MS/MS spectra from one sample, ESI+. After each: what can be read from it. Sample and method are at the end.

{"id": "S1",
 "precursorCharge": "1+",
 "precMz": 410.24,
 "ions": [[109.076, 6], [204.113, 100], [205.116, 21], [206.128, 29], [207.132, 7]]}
By mass alone: 109.076 C6H9N2+. RT 3.6 min.

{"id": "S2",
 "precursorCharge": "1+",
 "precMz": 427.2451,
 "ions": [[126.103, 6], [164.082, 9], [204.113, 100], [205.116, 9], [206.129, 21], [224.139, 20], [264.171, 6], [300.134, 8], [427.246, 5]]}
No annotation. RT 3.7 min.

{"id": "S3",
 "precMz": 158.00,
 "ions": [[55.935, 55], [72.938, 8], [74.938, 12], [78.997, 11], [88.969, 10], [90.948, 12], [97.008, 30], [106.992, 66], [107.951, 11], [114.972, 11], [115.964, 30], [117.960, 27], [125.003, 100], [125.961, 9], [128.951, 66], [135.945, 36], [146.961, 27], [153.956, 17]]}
Likely inorganic or metal-containing ion. Confidence 0.80. RT 3.7 min.

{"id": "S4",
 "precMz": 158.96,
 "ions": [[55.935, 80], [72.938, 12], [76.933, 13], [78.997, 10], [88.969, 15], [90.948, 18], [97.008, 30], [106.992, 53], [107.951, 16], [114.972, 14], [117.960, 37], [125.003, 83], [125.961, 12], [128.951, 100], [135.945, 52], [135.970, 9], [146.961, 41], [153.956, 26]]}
Likely inorganic or metal-containing ion. Confidence 0.80. RT 3.7 min.

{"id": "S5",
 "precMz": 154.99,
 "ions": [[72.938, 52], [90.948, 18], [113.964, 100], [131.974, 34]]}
Likely inorganic or metal-containing ion. Confidence 0.80. RT 3.8 min.

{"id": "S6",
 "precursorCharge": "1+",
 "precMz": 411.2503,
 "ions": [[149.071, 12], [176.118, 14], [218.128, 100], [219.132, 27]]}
Unassigned. RT 3.9 min.

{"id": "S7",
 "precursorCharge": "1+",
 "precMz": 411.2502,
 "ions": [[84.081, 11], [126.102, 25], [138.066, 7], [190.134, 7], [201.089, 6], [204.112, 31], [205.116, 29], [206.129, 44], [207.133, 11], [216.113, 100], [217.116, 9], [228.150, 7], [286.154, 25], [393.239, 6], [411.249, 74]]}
By mass alone: 138.066 C6H8N3O+, 84.081 C5H10N+. RT 3.6 min.

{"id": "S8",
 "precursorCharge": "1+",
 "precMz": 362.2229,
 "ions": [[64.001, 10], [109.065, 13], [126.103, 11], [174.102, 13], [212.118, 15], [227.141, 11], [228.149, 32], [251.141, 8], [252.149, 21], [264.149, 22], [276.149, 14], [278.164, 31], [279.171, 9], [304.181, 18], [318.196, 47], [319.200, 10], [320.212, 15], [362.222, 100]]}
By mass alone: 174.102 C10H12N3+, 109.065 C7H9O+. RT 3.8 min.

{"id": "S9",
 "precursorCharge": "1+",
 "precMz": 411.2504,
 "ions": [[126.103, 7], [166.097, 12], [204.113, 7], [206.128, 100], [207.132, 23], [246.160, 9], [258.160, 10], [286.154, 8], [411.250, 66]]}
The ion at 206.128 would be the monomer if this is a proton-bound dimer. By mass alone: 166.097 C8H12N3O+. RT 3.8 min.

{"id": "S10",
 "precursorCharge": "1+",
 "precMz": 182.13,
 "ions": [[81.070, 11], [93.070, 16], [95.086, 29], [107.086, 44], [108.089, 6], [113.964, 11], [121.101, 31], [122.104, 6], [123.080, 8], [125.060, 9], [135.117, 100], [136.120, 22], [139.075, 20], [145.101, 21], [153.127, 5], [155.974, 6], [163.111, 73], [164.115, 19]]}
By mass alone: 135.117 C10H15+, 125.060 C7H9O2+, 123.080 C8H11O+, 121.101 C9H13+, 107.086 C8H11+, 95.086 C7H11+, 93.070 C7H9+, 81.070 C6H9+. RT 3.7 min.

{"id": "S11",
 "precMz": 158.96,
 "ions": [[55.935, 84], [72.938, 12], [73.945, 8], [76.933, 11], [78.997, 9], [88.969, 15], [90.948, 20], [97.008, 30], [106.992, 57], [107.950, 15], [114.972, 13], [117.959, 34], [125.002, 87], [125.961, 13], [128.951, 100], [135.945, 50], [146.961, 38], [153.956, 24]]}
Likely inorganic or metal-containing ion. Confidence 0.80. RT 3.8 min.

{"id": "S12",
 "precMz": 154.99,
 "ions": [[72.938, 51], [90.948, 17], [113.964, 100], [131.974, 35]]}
Likely inorganic or metal-containing ion. Confidence 0.80. RT 3.7 min.

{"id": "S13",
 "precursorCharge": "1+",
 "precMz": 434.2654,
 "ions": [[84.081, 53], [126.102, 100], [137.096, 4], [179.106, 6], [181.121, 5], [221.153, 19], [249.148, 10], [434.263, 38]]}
By mass alone: 84.081 C5H10N+. Often a marker: 84.081 (lysine or pipecolate immonium); isomers are possible. RT 3.8 min.

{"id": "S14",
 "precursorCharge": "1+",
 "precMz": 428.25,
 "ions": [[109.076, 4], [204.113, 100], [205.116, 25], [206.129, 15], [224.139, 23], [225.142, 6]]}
Unassigned. RT 3.7 min.

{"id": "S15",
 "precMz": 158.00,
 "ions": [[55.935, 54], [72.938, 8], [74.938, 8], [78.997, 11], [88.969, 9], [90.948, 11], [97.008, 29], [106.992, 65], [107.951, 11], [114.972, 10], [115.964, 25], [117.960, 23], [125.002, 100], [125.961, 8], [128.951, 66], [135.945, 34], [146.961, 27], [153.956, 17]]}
Likely inorganic or metal-containing ion. Confidence 0.80. RT 3.8 min.

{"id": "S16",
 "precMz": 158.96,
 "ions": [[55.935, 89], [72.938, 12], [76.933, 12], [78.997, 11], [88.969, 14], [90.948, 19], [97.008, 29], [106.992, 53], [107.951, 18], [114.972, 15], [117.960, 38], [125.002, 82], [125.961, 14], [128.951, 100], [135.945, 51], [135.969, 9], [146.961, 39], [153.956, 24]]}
Likely inorganic or metal-containing ion. Confidence 0.80. RT 3.7 min.

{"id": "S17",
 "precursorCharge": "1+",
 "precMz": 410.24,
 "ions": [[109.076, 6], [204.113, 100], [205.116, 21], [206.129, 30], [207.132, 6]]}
By mass alone: 109.076 C6H9N2+. RT 3.7 min.

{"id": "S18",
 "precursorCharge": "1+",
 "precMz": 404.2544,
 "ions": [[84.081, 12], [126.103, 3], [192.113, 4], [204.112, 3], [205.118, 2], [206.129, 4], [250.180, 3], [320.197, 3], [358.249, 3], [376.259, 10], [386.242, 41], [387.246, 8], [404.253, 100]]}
By mass alone: 84.081 C5H10N+. Often a marker: 84.081 (lysine or pipecolate immonium); isomers are possible. RT 3.6 min.

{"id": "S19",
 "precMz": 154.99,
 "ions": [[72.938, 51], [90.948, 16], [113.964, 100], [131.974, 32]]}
Likely inorganic or metal-containing ion. Confidence 0.80. RT 3.7 min.

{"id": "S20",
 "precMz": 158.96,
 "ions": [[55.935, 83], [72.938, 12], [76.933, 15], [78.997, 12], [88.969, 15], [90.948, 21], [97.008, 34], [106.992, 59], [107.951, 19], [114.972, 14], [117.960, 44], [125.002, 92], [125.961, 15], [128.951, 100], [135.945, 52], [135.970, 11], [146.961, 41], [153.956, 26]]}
Likely inorganic or metal-containing ion. Confidence 0.80. RT 3.8 min.

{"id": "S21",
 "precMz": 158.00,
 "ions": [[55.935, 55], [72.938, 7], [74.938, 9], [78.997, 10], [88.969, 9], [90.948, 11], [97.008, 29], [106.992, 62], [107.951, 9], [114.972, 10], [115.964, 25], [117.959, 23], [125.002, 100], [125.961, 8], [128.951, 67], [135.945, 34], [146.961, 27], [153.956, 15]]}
Likely inorganic or metal-containing ion. Confidence 0.80. RT 3.6 min.

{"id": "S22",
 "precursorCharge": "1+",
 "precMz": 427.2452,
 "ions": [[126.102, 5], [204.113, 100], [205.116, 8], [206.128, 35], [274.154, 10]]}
Not annotated. RT 3.8 min.

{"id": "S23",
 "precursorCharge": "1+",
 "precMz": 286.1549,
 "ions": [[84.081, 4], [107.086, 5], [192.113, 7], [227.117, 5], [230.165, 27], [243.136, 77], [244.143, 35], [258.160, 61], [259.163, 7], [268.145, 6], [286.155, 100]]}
By mass alone: 107.086 C8H11+, 84.081 C5H10N+. RT 3.8 min.

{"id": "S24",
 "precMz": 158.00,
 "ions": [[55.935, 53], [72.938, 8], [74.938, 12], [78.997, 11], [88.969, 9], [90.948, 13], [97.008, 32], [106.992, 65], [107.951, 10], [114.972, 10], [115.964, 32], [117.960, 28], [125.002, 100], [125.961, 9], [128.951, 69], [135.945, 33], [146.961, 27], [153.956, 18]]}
Likely inorganic or metal-containing ion. Confidence 0.80. RT 3.8 min.

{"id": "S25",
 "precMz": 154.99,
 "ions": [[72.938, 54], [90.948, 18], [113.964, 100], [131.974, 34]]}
Likely inorganic or metal-containing ion. Confidence 0.80. RT 3.8 min.

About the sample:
Sample origin: Euphorbiaceae
Acquired on: Q-Exactive Plus
Preparation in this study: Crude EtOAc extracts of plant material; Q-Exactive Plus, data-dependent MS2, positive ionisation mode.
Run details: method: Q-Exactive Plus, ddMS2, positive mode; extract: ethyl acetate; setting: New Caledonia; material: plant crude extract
Data set: New Caledonian Euphorbiaceae part1
